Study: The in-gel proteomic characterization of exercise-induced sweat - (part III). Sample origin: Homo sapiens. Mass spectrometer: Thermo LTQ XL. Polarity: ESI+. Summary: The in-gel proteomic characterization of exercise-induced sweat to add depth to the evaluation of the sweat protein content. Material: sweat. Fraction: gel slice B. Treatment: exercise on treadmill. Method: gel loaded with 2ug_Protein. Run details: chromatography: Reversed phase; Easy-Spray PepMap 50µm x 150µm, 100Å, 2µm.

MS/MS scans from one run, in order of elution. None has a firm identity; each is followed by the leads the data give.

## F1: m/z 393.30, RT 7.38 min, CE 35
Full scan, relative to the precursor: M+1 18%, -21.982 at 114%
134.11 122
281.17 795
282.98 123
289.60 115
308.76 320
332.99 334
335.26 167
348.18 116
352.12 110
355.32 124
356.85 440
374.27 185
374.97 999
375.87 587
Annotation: Tentative composition C22H42NaO4+. This spectrum alone may not be enough to confirm it.

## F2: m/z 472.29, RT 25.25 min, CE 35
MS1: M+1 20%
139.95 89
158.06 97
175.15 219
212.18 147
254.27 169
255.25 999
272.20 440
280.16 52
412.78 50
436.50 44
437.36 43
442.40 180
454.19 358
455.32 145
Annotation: Tentative composition C22H43NNaO8+. This spectrum alone may not be enough to confirm it.

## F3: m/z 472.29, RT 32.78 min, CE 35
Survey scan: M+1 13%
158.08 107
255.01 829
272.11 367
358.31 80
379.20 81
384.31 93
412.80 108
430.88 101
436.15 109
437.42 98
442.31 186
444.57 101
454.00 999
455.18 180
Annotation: Tentative composition C22H43NNaO8+. This spectrum alone may not be enough to confirm it.

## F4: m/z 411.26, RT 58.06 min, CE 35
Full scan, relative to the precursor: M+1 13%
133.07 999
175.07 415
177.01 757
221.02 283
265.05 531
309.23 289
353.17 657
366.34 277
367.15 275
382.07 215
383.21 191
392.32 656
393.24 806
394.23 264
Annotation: Tentative composition C20H35N4O5+. This spectrum alone may not be enough to confirm it.

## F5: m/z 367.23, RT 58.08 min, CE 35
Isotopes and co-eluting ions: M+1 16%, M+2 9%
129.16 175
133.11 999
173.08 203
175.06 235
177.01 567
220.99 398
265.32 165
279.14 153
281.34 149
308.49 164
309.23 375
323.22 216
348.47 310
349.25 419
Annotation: Tentative composition C17H35O8+. This spectrum alone may not be enough to confirm it.

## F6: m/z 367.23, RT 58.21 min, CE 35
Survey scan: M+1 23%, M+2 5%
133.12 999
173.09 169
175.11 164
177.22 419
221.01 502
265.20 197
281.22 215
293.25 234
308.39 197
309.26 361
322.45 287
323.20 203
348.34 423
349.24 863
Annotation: Tentative composition C17H35O8+. This spectrum alone may not be enough to confirm it.

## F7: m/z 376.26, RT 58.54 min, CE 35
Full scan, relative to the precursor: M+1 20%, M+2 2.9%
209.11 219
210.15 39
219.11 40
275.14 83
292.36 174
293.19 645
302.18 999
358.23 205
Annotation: Tentative composition C21H34N3O3+. This spectrum alone may not be enough to confirm it.

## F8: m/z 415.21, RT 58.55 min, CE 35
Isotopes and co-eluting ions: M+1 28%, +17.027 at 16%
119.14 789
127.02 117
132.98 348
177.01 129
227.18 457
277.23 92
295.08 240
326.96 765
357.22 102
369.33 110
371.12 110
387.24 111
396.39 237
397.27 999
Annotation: Tentative composition C24H31O6+. This spectrum alone may not be enough to confirm it.

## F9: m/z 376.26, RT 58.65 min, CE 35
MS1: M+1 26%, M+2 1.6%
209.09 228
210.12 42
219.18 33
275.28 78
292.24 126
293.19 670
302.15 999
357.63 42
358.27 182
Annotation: Tentative composition C21H34N3O3+. This spectrum alone may not be enough to confirm it.

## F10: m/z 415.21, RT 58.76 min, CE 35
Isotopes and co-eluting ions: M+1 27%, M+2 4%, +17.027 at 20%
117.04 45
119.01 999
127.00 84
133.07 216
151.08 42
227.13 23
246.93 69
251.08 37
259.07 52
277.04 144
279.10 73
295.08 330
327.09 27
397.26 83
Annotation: Tentative composition C24H31O6+. This spectrum alone may not be enough to confirm it. Estimated probability 0.83.
